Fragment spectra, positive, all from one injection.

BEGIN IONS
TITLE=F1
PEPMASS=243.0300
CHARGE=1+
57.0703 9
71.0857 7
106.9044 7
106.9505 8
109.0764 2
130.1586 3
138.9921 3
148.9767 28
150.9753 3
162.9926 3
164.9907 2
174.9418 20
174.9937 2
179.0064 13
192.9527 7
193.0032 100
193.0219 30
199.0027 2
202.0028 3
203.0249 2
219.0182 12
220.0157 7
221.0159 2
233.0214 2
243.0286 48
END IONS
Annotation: Reads as iron adduct ion (FeC7H13N3O3+). Eluted at 5.8 min.

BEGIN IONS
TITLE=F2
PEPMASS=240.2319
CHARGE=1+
55.0546 11 C4H7+
56.0293 2
57.0704 6 C4H9+
60.0447 28 C2H6NO+
69.0701 33 C5H9+
78.9907 2
83.0855 21 C6H11+
85.1012 5 C6H13+
97.1010 20 C7H13+
109.0759 3
111.1167 15 C8H15+
124.9862 2
125.1319 5 C9H17+
148.9766 22
162.9928 4
177.0084 14
181.0468 5
190.9882 39
191.0236 100
198.2213 49 C13H28N+ loss of C2H2O
200.9254 3
217.0402 3
240.2318 75 precursor
END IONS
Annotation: Ion formula C15H30NO+; adduct and structure open. Eluted at 5.8 min.

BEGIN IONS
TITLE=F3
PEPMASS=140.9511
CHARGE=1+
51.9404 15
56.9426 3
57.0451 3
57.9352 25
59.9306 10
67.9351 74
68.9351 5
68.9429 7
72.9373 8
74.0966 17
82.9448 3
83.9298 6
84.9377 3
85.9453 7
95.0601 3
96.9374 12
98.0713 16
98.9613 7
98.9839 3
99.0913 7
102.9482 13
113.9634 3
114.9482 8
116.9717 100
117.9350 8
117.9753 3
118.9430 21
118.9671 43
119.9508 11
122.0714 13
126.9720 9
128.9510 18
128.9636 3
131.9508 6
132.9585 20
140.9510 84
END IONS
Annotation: Reads as inorganic or metal-containing ion. Eluted at 5.9 min.

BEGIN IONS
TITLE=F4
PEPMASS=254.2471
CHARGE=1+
55.0547 14 C4H7+
57.0703 17 C4H9+
60.0447 26 C2H6NO+
62.9295 2
69.0701 32 C5H9+
71.0857 4 C5H11+
83.0856 23 C6H11+
85.1012 3 C6H13+
97.1013 17 C7H13+
103.9552 2
107.0604 2
111.1164 9 C8H15+
122.0963 2
125.1321 3 C9H17+
148.9771 35
149.0715 2
166.9049 2
172.0867 4
177.0066 3
202.8725 3
204.0188 51
204.9232 2
205.0030 21
205.0200 5
212.2374 48 C14H30N+ loss of C2H2O
213.1130 12
220.0517 2
237.1135 23
254.2474 100 precursor
END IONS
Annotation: Tentative composition C16H32NO+. Eluted at 5.8 min.
Candidates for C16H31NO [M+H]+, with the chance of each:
N-[(Z)-tetradec-9-enyl]acetamide, CCCCC=CCCCCCCCCNC(C)=O, p=11%
none of these, p=89%

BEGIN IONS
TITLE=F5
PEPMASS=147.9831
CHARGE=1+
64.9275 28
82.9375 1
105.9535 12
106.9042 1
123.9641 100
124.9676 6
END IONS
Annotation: Reads as inorganic or metal-containing ion. Eluted at 5.8 min.

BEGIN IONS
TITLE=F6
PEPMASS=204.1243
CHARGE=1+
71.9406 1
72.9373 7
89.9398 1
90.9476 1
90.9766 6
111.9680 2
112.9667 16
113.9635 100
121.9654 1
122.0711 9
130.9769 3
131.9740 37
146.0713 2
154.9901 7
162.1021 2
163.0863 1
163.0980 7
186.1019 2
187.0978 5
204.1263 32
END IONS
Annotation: Tentative composition C10H14N5+. This spectrum alone may not be enough to confirm it. Much of the strong signal is not assigned to this ion. Eluted at 5.9 min.

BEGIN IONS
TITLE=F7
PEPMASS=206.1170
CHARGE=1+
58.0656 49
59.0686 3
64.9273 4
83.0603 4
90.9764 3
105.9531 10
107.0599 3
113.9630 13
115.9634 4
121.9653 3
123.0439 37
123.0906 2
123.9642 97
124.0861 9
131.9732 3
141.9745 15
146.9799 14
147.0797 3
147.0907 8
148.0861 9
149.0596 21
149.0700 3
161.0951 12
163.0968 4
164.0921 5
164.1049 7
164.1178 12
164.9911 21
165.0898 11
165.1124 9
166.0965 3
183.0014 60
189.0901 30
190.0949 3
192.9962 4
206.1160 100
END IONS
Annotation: Ion formula C12H16NO2+; adduct and structure open. A better scan would help confirm this. Eluted at 5.8 min.

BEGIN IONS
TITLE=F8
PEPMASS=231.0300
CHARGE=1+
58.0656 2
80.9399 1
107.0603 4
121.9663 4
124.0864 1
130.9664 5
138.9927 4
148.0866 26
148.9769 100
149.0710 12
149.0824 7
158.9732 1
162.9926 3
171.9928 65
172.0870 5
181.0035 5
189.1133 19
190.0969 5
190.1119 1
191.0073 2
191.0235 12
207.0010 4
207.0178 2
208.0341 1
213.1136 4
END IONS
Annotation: Reads as iron adduct ion (FeC6H13N3O3+). Eluted at 5.8 min.

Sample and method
Acquired on: Q Exactive
Run type: blank
Method: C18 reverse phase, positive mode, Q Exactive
Dataset: ONR Primary - Stool
Accession: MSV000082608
